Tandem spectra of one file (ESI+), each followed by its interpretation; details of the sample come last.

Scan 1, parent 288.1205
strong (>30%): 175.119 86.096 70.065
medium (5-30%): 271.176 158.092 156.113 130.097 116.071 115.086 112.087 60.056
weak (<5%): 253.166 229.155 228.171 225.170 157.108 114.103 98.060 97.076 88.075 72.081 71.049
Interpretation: [M+H]+ of C11H18N4O3S; a weak lead is methionylhistidine, CSCCC(N)C(=O)NC(Cc1cnc[nH]1)C(=O)O or something close to it. Likely class: Carboxylic acids and derivatives. The selected precursor is its M+1 isotope peak. The spectrum may be mixed. Retention time: 10.9 min. Energy setting: 50.

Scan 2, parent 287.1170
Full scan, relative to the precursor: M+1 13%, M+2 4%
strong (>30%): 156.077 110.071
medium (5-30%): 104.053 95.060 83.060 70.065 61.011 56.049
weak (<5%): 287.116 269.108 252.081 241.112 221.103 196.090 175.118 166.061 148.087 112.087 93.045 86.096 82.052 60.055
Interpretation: [M+H]+ of C11H18N4O3S; probably methionylhistidine, CSCCC(N)C(=O)NC(Cc1cnc[nH]1)C(=O)O or a near isomer. Retention time: 10.9 min. Energy setting: 50.
Ranked candidates for C11H18N4O3S [M+H]+: methionylhistidine, CSCCC(N)C(=O)NC(Cc1cnc[nH]1)C(=O)O, p=0.76; none of these, p=0.24

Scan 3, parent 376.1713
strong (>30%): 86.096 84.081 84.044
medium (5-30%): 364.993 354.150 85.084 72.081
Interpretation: [M+H]+ of C15H25N3O8; a weak lead is Asp-Leu-Glu, CC(C)CC(NC(=O)C(N)CC(=O)O)C(=O)NC(CCC(=O)O)C(=O)O or something close to it. Retention time: 10.8 min. Energy setting: 50.

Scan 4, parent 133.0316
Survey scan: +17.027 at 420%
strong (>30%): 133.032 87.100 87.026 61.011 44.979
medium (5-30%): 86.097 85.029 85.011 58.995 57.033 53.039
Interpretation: Losses from the precursor: CH2O2 to 87.026. Small ions: 85.029 C4H5O2+, 57.033 C3H5O+, 53.039 C4H5+. No confident formula. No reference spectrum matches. Retention time: 10.9 min. Energy setting: 50.

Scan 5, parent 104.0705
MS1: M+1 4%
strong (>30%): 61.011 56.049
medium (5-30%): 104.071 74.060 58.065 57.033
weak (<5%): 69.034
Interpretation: C4H10NO2+; most likely C4H9NO2 as [M+H]+. No structure assigned. Retention time: 10.8 min. Energy setting: 50.
Ranked candidates for C4H9NO2 [M+H]+: (3-aminooxetan-3-yl)methanol, NC1(CO)COC1, p=0.11; none of these, p=0.89

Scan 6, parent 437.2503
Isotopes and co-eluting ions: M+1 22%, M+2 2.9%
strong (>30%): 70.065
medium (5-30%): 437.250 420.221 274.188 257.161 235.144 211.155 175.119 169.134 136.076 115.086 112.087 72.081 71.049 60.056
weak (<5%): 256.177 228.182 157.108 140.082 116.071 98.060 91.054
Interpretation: [M+H]+ of C20H32N6O5; a weak lead is Tyr-Val-Arg, CC(C)C(NC(=O)C(N)Cc1ccc(O)cc1)C(=O)NC(CCCN=C(N)N)C(=O)O or something close to it. Retention time: 10.9 min. Energy setting: 50.
Ranked candidates for C20H32N6O5 [M+H]+: Tyr-Val-Arg, CC(C)C(NC(=O)C(N)Cc1ccc(O)cc1)C(=O)NC(CCCN=C(N)N)C(=O)O, p=0.24; none of these, p=0.76

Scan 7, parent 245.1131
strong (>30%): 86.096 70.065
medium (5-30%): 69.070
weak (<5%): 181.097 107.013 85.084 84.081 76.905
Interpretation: Best ion formula, uncertain: C10H17N2O5+. The spectrum may be mixed. Retention time: 10.9 min. Energy setting: 50.
Ranked candidates for C10H16N2O5 [M+H]+: Prolylglutamic acid, O=C(O)CCC(NC(=O)C1CCCN1)C(=O)O, p=0.13; Glu-Pro, NC(CCC(=O)O)C(=O)N1CCCC1C(=O)O, p=0.03; none of these, p=0.84

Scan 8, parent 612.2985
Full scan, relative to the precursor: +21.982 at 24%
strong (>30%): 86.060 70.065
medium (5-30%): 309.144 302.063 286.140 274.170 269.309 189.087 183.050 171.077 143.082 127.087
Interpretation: Best ion formula, uncertain: C26H42N7O10+. Retention time: 10.8 min. Energy setting: 50.

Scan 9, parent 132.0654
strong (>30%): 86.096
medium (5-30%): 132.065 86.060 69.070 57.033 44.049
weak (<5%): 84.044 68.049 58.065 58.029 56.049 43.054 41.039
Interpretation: Composition C5H10NO3+; not identified further. Much of the strong signal is not assigned to this ion. The spectrum may be mixed. Retention time: 10.8 min. Energy setting: 50.

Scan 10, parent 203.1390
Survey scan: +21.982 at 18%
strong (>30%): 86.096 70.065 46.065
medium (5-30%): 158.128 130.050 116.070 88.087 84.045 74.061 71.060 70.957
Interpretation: C9H19N2O3+; most likely C9H18N2O3 as [M+H]+. No structure assigned. Retention time: 10.9 min. Energy setting: 50.

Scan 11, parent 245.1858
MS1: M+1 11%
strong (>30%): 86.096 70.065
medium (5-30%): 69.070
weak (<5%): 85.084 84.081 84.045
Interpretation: C12H25N2O3+; most likely C12H24N2O3 as [M+H]+. No structure assigned. Likely class: Carboxylic acids and derivatives. This scan alone may not settle the call. Retention time: 10.9 min. Energy setting: 50.

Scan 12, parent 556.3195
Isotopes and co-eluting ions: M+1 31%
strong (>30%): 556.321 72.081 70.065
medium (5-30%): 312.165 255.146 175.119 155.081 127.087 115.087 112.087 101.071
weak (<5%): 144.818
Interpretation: C23H42N9O7+; most likely C23H41N9O7 as [M+H]+. No structure assigned. Likely class: Polypeptides. Retention time: 10.9 min. Energy setting: 50.

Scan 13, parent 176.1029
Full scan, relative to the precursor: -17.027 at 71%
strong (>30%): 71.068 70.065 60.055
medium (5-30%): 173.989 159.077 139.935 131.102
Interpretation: Losses from the precursor: NH3 to 159.077. C6H14N3O3+; most likely C6H13N3O3 as [M+H]+. No structure assigned. This scan alone may not settle the call. Retention time: 10.9 min. Energy setting: 50.
Ranked candidates for C6H13N3O3 [M+H]+: Citrulline, NC(=O)NCCCC(N)C(=O)O, p=0.39; none of these, p=0.61

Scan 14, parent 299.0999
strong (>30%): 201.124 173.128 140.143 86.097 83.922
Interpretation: Losses from the precursor: H3PO4 to 201.124. C9H20N2O7P+; most likely C9H19N2O7P as [M+H]+. No structure assigned. This scan alone may not settle the call. Retention time: 10.8 min. Energy setting: 50.
Ranked candidates for C9H19N2O7P [M+H]+: CC(C)CC(NC(=O)C(N)COP(=O)(O)O)C(=O)O (in silico), p=0.08; CC(C)CC(N)C(=O)NC(COP(=O)(O)O)C(=O)O (in silico), p=0.03; none of these, p=0.89

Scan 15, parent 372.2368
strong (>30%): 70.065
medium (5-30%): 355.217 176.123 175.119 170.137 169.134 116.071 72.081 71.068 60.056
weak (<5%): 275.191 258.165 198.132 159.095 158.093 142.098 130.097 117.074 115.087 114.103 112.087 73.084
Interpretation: Small ions: 169.134 C9H17N2O+, 116.071 C5H10NO2+, 72.081 C4H10N+, 70.065 C4H8N+. Often a marker: 70.065 (proline immonium); isomers are possible. No confident formula. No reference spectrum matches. The spectrum may be mixed. Retention time: 10.9 min. Energy setting: 50.

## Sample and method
Source: Escherichia coli
Mass spectrometer: Thermo Orbitrap Exploris 240
Strain: clinical isolate
Time: 2 h
Dose: 4x MIC
Material: culture supernatant
Project: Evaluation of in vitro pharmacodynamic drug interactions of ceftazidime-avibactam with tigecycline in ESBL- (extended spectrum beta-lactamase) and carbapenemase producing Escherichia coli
